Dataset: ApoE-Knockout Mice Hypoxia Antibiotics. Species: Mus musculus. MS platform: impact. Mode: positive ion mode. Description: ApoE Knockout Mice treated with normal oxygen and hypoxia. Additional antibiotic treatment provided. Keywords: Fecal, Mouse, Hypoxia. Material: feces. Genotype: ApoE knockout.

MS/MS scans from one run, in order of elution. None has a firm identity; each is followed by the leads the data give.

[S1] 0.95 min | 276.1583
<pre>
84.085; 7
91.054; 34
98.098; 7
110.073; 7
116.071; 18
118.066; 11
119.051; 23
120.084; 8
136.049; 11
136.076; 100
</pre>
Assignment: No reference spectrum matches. Ranked ion formulas (unconfirmed): C16H22NO3+ (score 0.50, explains 43%). Top candidate: [M+H]+ of C16H21NO3. Low-mass fragments fit 136.076 C8H10NO+, 116.071 C5H10NO2+, 91.054 C7H7+. Often a marker: 136.076 (tyrosine immonium), 91.054 (benzyl or tropylium); isomers are possible.

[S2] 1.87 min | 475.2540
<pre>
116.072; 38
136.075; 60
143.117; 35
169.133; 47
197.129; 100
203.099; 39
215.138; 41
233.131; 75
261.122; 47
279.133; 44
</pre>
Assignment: Likely formula C24H34N4O6 ([M+H]+, ion C24H35N4O6+). Likely class: Polypeptides. A better scan would help confirm this. (p = 0.88).
Ranked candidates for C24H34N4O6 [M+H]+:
- CC(C)C(N)C(=O)N1CCCC1C(=O)NC(Cc1ccc(O)cc1)C(=O)N1CCCC1C(=O)O (in silico), p=0.18
- not listed, p=0.82

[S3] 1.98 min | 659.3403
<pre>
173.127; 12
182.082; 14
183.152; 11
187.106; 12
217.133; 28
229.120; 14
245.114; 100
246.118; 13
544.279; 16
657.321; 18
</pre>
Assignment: Tentatively CC(NC(=O)C(N)C(C)C)C(=O)N1CCCC1C(=O)NC(Cc1ccccc1)C(=O)N1CCCC1C(=O)NC(CCC(=O)O)C(=O)O or a related isomer (C32H46N6O9, [M+H]+). Likely class: Carboxylic acids and derivatives. A better scan would help confirm this. (p = 0.63).
Ranked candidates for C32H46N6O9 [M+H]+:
- CC(NC(=O)C(N)C(C)C)C(=O)N1CCCC1C(=O)NC(Cc1ccccc1)C(=O)N1CCCC1C(=O)NC(CCC(=O)O)C(=O)O, p=0.63
- not listed, p=0.37

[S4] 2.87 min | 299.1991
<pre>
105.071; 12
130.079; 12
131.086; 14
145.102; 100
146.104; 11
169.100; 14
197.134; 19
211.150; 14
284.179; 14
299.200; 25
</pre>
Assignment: Ion formula C20H27O2+; adduct and structure open. A better scan would help confirm this. (p = 0.94)
